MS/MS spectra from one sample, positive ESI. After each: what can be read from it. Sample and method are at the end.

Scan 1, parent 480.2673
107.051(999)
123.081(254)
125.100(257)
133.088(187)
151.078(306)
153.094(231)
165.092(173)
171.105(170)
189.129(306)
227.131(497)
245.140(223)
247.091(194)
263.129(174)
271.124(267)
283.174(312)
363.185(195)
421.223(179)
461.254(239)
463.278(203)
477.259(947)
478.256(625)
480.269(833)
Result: Fragments with one fitting formula: 133.088 C6H13O3+, 107.051 C7H7O+. No confident formula. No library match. Retention time: 4.2 min.

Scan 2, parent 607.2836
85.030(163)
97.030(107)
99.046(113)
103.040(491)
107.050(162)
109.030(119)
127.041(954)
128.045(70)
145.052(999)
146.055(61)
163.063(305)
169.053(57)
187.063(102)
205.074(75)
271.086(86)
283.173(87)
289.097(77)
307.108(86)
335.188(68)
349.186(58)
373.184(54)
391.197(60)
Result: Fragments with one fitting formula: 109.030 C6H5O2+, 107.050 C7H7O+, 103.040 C4H7O3+, 99.046 C5H7O2+, 97.030 C5H5O2+, 85.030 C4H5O2+. No confident formula. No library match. Retention time: 4.3 min.

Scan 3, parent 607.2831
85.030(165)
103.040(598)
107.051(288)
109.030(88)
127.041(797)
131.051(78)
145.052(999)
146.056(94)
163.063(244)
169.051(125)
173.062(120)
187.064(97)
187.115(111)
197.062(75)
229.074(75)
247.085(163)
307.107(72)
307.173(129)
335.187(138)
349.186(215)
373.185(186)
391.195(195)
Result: Fragments with one fitting formula: 107.051 C7H7O+, 103.040 C4H7O3+, 85.030 C4H5O2+. No confident formula. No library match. Retention time: 4.3 min.

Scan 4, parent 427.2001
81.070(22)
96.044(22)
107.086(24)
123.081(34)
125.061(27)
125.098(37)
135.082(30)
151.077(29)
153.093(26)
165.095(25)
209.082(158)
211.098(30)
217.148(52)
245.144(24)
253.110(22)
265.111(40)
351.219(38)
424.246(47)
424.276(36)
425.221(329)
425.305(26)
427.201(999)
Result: Fragments with one fitting formula: 125.061 C7H9O2+, 107.086 C8H11+, 81.070 C6H9+. No confident formula. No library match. Retention time: 4.3 min.

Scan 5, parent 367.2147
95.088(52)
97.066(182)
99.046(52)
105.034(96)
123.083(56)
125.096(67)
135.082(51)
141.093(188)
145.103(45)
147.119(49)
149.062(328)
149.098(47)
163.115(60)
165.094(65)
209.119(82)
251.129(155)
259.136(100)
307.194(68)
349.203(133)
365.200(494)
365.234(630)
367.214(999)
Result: Precursor loses C2H4O2 to 307.194. Fragments with one fitting formula: 145.103 C11H13+, 135.082 C9H11O+, 99.046 C5H7O2+, 97.066 C6H9O+. No confident formula. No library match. Retention time: 4.4 min.

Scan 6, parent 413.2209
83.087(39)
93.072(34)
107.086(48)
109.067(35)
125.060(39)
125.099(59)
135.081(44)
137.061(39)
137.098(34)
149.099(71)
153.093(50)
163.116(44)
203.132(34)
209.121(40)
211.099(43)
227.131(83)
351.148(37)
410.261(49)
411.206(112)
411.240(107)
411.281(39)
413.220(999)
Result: Fragments with one fitting formula: 107.086 C8H11+, 83.087 C6H11+. No confident formula. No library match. Retention time: 4.4 min.

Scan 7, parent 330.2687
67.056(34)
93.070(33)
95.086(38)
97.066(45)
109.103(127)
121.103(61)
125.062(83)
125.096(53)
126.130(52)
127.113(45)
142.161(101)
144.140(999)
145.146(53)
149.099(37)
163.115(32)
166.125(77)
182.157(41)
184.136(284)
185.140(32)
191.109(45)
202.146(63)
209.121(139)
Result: Fragments with one fitting formula: 142.161 C9H20N+, 109.103 C8H13+. No confident formula. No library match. Retention time: 4.4 min.

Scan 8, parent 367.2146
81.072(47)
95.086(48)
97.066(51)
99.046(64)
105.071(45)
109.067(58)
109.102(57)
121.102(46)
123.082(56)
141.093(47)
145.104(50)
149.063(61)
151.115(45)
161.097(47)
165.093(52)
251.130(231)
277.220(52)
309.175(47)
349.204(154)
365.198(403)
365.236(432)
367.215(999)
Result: Precursor loses H2O to 349.204. Fragments with one fitting formula: 141.093 C8H13O2+, 123.082 C8H11O+, 121.102 C9H13+, 109.102 C8H13+, 105.071 C8H9+, 99.046 C5H7O2+, 97.066 C6H9O+, 95.086 C7H11+. No confident formula. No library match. Retention time: 4.4 min.

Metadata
Species named by the depositors: Mus musculus
MS platform: impact
Preparation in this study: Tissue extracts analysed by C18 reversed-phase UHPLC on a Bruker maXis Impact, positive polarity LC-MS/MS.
Method: C18 RP-UHPLC positive maXis Impact
Keywords: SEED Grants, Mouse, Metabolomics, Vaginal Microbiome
